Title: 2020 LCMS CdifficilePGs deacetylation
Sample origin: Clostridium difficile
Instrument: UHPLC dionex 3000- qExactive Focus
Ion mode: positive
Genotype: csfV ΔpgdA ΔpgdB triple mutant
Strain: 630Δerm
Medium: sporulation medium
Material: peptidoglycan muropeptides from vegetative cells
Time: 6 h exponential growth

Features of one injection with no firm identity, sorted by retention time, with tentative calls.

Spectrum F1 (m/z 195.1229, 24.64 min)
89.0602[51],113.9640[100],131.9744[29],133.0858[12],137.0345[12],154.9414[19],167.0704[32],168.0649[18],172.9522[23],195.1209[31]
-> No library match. No formula scored well. Small ions: 133.0858 C6H13O3+, 89.0602 C4H9O2+. Often a marker: 89.0602 (polyethylene glycol unit); isomers are possible.

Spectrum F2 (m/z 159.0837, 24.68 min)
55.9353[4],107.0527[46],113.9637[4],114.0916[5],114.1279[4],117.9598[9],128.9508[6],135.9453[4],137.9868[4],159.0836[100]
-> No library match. No formula scored well.

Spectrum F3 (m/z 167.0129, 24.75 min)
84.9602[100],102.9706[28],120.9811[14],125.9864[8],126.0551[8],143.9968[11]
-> Likely calcium adduct ion: CaC5H7N2O2+.

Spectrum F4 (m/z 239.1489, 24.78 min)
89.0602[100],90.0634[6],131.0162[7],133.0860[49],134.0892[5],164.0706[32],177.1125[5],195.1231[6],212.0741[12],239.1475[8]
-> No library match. No formula scored well. Small ions: 133.0860 C6H13O3+, 89.0602 C4H9O2+. Often a marker: 133.0860 (polyethylene glycol unit), 89.0602 (polyethylene glycol unit); isomers are possible.

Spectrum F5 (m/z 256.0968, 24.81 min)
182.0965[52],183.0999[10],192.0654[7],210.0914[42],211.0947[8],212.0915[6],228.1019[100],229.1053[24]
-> Ion formula probably C15H14NO3+.

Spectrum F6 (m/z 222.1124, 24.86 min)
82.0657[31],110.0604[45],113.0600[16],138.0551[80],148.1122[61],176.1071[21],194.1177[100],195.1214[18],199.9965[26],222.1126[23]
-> Ion C12H16NO3+, likely [M+H]+ of C12H15NO3; structure open.

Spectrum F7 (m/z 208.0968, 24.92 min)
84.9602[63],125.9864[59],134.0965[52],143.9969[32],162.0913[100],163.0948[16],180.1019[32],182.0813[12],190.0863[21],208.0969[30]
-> Ion C11H14NO3+, likely [M+H]+ of C11H13NO3; structure open.

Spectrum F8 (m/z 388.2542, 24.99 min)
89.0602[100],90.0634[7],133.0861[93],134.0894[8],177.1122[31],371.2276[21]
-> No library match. Tentative formulas, best first: C20H38NO4S+ 0.79. Small ions: 133.0861 C6H13O3+, 89.0602 C4H9O2+. Often a marker: 133.0861 (polyethylene glycol unit), 89.0602 (polyethylene glycol unit); isomers are possible.

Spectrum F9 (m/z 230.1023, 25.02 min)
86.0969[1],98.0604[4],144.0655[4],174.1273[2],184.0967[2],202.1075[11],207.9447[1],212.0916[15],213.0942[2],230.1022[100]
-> Ion formula probably C10H16NO5+.

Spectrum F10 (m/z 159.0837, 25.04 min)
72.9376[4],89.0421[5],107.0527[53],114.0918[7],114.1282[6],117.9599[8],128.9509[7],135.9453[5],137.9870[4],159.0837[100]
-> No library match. No formula scored well.

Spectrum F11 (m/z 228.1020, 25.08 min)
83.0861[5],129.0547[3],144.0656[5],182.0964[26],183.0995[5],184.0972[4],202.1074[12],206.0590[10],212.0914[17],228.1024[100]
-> Ion C14H14NO2+, likely [M+H]+ of C14H13NO2; structure open.

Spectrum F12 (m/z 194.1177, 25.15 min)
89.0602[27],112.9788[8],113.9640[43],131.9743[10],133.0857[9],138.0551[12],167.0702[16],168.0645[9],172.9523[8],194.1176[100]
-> Ion formula probably C11H16NO2+.

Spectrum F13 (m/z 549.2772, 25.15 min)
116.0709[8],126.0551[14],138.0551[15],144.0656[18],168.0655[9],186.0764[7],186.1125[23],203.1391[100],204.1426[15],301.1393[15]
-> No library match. No formula scored well. Small ions: 144.0656 C6H10NO3+, 138.0551 C7H8NO2+, 126.0551 C6H8NO2+.

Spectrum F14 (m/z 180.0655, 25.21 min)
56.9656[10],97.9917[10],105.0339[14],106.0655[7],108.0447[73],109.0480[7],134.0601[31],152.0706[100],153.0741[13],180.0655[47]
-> Ion C9H10NO3+, likely [M+H]+ of C9H9NO3; structure open.

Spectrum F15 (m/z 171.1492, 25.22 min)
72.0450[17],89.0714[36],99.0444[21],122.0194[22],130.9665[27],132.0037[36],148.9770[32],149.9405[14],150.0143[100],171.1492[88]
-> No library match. No formula scored well. Small ions: 89.0714 C3H9N2O+, 72.0450 C3H6NO+.

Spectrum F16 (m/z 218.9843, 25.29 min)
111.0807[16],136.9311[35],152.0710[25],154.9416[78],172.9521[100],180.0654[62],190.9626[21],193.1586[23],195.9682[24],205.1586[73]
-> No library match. No formula scored well.

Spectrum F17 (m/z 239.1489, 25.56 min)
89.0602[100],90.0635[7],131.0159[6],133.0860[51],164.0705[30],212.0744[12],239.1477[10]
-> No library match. No formula scored well. Small ions: 133.0860 C6H13O3+, 89.0602 C4H9O2+. Often a marker: 133.0860 (polyethylene glycol unit), 89.0602 (polyethylene glycol unit); isomers are possible.

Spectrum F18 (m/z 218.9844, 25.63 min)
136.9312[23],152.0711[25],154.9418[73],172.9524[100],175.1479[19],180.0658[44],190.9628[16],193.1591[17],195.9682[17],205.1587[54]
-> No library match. No formula scored well.

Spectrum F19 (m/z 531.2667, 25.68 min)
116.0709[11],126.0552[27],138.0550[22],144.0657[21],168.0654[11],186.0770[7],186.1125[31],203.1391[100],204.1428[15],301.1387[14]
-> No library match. No formula scored well. Small ions: 144.0657 C6H10NO3+, 138.0550 C7H8NO2+, 126.0552 C6H8NO2+.

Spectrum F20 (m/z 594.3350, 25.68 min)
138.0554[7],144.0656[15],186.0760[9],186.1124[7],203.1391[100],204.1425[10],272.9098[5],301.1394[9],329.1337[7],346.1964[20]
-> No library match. No formula scored well. Small ions: 144.0656 C6H10NO3+, 138.0554 C7H8NO2+.

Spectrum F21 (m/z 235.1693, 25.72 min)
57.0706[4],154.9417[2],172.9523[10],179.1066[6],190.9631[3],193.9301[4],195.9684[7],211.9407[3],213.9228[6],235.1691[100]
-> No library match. No formula scored well. Small ions: 57.0706 C4H9+.

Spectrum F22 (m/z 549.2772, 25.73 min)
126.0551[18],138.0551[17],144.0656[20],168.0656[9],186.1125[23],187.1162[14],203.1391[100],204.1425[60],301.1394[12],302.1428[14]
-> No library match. No formula scored well. Small ions: 144.0656 C6H10NO3+, 138.0551 C7H8NO2+, 126.0551 C6H8NO2+.

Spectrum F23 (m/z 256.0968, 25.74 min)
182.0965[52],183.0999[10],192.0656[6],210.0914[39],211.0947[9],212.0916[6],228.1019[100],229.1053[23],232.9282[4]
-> Ion formula probably C15H14NO3+.

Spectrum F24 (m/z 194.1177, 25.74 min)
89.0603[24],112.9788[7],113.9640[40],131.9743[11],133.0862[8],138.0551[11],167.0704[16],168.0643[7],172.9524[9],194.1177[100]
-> Ion formula probably C11H16NO2+.

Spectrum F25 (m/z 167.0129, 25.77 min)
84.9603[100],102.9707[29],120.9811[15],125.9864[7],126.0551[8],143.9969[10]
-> Likely calcium adduct ion: CaC5H7N2O2+.

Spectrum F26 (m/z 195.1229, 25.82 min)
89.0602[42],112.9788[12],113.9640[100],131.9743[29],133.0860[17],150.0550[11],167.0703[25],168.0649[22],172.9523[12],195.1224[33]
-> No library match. No formula scored well. Small ions: 133.0860 C6H13O3+, 89.0602 C4H9O2+. Often a marker: 133.0860 (polyethylene glycol unit), 89.0602 (polyethylene glycol unit); isomers are possible.

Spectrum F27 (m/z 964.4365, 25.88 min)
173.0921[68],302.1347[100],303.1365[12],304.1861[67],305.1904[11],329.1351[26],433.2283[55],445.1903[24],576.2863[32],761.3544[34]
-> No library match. No formula scored well. Small ions: 173.0921 C7H13N2O3+.

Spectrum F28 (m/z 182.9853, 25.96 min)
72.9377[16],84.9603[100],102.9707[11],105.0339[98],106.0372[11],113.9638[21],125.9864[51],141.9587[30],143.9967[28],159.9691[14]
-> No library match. No formula scored well.

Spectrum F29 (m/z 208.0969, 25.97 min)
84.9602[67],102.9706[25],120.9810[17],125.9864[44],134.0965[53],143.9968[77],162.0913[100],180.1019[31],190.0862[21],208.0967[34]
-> Ion C11H14NO3+, likely [M+H]+ of C11H13NO3; structure open.

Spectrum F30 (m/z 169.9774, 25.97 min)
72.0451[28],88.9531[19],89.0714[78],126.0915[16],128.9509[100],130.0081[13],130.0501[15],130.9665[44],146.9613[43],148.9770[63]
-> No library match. No formula scored well.
